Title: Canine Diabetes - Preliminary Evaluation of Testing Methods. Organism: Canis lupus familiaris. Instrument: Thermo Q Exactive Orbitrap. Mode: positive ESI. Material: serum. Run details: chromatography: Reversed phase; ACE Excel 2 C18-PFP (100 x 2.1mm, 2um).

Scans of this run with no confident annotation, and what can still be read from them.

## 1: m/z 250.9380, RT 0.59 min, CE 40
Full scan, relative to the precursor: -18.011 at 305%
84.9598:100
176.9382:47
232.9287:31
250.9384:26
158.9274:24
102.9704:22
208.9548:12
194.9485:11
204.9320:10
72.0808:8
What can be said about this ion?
Reads as inorganic or metal-containing ion. (p = 0.80)

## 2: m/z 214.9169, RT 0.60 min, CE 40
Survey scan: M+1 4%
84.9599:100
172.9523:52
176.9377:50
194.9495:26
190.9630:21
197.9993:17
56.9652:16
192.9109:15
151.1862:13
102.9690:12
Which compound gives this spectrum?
Reads as inorganic or metal-containing ion. (p = 0.80)

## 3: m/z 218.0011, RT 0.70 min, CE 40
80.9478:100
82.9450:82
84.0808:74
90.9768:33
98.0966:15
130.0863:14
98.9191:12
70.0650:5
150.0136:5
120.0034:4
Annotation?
No annotation.
